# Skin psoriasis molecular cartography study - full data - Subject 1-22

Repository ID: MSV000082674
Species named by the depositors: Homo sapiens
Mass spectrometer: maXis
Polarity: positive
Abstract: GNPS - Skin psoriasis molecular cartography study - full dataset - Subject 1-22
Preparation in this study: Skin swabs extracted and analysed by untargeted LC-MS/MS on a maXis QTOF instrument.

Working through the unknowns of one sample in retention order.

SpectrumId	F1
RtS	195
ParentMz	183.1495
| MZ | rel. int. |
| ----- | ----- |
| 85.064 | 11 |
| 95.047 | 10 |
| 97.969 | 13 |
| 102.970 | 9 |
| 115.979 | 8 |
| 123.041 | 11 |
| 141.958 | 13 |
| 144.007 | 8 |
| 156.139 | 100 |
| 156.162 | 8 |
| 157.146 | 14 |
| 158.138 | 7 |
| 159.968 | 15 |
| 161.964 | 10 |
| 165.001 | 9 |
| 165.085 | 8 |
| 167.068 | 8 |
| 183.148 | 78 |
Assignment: C10H19N2O+; most likely C10H18N2O as [M+H]+. No structure assigned. This scan alone may not settle the call. Confidence 0.91.
Fragment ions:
- 85.064: C5H9O+
- 156.139: C9H18NO+
- 183.148: C10H19N2O+ (precursor)

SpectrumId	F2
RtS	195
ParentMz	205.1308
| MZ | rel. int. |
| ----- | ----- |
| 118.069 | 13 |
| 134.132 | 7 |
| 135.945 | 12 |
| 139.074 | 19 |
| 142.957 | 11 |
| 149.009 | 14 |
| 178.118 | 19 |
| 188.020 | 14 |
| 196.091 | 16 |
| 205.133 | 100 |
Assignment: Tentative composition C10H18N2NaO+. This scan alone may not settle the call.

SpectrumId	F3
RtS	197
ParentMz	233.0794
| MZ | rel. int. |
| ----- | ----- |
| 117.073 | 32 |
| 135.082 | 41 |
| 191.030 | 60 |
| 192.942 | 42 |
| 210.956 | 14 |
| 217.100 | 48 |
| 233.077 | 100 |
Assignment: Tentative composition C11H14NaO4+. This scan alone may not settle the call.

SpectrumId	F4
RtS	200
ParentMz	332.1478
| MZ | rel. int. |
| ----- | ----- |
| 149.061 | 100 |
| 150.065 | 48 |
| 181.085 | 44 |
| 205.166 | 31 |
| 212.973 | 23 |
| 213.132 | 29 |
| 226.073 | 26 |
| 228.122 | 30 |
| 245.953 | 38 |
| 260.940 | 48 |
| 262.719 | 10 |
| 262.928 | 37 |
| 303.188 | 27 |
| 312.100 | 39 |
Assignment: Tentative composition C18H22NO5+. This scan alone may not settle the call. Some main peaks are unassigned, so the spectrum may be mixed.

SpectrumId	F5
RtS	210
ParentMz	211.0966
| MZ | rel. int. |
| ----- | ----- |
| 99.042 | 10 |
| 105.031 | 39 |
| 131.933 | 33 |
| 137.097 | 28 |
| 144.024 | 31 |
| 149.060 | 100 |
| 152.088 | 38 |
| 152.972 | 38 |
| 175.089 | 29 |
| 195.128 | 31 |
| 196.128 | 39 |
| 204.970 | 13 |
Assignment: Tentative composition C11H15O4+. Some main peaks are unassigned, so the spectrum may be mixed.

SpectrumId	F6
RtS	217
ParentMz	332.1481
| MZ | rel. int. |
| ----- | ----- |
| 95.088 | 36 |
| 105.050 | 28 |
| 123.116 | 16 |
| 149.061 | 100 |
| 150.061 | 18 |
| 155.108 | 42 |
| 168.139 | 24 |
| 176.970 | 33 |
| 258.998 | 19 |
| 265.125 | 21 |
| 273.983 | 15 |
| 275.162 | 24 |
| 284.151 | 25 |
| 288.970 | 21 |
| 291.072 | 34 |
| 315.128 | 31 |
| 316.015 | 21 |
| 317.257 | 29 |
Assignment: Ion formula C18H22NO5+; adduct and structure open. This scan alone may not settle the call. Some main peaks are unassigned, so the spectrum may be mixed.

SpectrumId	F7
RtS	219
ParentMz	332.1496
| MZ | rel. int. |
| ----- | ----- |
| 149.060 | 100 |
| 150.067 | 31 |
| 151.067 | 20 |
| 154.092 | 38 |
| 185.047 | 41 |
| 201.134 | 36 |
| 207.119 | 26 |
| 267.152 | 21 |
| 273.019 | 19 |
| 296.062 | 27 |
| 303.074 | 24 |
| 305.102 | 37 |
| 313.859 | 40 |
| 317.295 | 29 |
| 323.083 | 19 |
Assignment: Tentative composition C18H22NO5+.

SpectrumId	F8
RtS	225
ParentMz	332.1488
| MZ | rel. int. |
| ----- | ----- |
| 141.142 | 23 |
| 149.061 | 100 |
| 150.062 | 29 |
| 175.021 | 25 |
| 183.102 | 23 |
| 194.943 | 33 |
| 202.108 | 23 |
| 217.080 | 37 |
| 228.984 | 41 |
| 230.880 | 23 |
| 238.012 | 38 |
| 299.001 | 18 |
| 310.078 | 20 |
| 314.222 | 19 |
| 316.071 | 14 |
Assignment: Tentative composition C18H22NO5+. Some main peaks are unassigned, so the spectrum may be mixed.

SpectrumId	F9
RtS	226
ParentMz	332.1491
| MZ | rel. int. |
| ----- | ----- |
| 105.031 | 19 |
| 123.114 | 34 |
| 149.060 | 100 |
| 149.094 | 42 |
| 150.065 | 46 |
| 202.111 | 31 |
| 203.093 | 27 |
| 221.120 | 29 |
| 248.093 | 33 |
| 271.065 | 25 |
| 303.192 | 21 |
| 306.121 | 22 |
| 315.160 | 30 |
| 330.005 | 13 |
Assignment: Tentative composition C18H22NO5+. Some main peaks are unassigned, so the spectrum may be mixed.

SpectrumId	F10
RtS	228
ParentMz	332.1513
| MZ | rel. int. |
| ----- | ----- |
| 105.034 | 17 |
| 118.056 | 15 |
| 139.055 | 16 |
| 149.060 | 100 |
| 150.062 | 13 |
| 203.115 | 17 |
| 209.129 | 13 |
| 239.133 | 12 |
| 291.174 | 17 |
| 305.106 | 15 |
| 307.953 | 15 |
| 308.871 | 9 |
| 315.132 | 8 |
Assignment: Tentative composition C18H22NO5+. This scan alone may not settle the call. Confidence 0.76.
Fragment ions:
- 105.034: C7H5O+
- 139.055: C11H7+
- 149.060: C9H9O2+
Possible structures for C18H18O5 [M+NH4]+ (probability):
- Diethylene glycol dibenzoate, O=C(OCCOCCOC(=O)c1ccccc1)c1ccccc1, p=0.22
- not listed, p=0.78

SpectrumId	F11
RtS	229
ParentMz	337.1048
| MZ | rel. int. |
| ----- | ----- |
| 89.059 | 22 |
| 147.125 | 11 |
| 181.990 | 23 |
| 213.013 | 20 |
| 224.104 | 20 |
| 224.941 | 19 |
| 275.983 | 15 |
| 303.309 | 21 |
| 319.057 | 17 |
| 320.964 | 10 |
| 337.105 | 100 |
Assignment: Tentative composition C18H18NaO5+. Another ion of the same compound would help confirm this.

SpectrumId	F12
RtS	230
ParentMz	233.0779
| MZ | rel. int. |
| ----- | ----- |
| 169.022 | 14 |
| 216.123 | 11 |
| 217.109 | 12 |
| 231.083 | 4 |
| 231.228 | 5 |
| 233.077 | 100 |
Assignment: Tentative composition C11H14NaO4+. Another ion of the same compound would help confirm this.

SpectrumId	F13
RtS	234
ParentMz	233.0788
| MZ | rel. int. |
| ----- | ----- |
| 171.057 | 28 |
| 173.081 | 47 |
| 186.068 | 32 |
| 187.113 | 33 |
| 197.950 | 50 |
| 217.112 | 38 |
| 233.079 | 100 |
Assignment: Tentative composition C11H14NaO4+. Another ion of the same compound would help confirm this. Some main peaks are unassigned, so the spectrum may be mixed.

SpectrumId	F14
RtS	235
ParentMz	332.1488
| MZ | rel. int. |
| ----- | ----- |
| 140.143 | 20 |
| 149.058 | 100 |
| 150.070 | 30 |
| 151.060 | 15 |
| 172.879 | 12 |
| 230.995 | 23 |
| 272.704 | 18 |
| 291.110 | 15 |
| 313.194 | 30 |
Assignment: Tentative composition C18H22NO5+. Some main peaks are unassigned, so the spectrum may be mixed.

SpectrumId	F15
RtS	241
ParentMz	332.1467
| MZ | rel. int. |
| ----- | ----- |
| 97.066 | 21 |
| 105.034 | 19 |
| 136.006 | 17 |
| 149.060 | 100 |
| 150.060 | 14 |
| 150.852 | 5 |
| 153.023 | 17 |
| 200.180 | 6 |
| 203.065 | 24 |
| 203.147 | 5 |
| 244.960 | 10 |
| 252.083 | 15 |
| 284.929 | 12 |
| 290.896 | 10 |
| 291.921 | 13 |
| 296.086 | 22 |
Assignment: Tentative composition C18H22NO5+. This scan alone may not settle the call.

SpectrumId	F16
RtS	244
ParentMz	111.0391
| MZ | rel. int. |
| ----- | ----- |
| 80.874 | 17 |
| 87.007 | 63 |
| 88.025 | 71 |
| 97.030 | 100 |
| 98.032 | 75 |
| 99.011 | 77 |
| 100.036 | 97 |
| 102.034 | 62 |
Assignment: Unassigned.

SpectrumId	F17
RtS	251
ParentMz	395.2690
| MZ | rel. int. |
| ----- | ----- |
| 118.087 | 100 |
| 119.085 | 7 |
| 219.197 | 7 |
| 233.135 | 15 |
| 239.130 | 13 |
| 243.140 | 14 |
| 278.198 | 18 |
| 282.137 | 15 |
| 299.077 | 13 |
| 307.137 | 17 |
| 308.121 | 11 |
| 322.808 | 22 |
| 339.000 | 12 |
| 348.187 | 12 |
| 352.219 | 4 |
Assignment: Ranked ion formulas (unconfirmed): C25H35N2O2+ (46% of fragment height).

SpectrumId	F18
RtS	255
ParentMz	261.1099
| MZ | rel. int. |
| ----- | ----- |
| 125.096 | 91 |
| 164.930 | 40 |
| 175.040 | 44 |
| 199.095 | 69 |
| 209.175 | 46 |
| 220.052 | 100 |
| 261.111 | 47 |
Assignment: Tentative composition C13H18NaO4+. This scan alone may not settle the call.

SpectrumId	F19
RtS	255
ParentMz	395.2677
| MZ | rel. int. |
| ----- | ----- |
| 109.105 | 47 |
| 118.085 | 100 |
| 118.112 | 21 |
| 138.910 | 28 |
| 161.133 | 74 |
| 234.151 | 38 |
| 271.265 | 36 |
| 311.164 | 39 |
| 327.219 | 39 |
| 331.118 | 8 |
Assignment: No confident match or formula.

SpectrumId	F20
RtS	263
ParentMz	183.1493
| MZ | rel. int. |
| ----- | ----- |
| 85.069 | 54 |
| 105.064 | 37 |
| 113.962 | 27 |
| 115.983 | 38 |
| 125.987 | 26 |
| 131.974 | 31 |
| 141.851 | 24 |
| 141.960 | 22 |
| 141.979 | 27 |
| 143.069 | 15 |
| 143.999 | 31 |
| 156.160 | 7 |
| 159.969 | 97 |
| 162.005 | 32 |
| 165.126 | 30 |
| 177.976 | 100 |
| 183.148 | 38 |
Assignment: Tentative composition C10H19N2O+. This scan alone may not settle the call. Some main peaks are unassigned, so the spectrum may be mixed.

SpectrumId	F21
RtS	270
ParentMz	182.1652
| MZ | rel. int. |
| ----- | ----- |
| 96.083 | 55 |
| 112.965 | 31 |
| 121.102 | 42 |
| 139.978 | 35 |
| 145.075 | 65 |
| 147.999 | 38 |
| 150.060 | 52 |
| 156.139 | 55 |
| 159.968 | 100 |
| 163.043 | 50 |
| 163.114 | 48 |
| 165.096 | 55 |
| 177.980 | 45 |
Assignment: Tentative composition C10H20N3+. This scan alone may not settle the call. Some main peaks are unassigned, so the spectrum may be mixed.

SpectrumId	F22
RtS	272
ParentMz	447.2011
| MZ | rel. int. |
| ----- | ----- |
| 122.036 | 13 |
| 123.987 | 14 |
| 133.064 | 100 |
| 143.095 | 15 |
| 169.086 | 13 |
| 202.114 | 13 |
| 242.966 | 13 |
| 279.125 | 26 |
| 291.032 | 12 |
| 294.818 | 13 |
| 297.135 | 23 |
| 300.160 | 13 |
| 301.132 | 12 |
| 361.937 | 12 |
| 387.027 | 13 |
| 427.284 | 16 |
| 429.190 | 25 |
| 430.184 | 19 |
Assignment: Tentative composition C24H31O8+.

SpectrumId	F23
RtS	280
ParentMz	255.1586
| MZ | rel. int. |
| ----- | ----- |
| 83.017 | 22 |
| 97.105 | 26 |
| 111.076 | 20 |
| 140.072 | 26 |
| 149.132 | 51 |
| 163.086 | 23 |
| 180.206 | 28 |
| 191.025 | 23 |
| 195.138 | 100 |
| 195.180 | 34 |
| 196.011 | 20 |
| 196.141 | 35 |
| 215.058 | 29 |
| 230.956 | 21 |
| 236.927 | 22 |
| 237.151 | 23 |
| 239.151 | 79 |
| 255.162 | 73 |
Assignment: Neutral losses: C2H4O2 to 195.138.

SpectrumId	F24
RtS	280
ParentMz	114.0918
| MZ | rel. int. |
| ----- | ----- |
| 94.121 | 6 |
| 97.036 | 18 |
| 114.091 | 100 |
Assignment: Tentative composition C6H12NO+. This scan alone may not settle the call.

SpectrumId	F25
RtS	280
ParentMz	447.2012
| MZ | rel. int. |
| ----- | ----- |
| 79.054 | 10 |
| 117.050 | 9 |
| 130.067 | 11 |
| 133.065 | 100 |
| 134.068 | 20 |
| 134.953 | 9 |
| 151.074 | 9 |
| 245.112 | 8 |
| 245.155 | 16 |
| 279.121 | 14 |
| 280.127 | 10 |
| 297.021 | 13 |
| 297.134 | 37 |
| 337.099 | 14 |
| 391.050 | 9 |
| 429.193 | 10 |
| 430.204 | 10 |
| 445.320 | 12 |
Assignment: Tentative composition C24H31O8+. Confidence 0.79.
Fragment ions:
- 79.054: C6H7+
- 133.065: C9H9O+
- 151.074: C9H11O2+
- 279.121: C15H19O5+
- 297.134: C15H21O6+
- 429.193: C24H29O7+
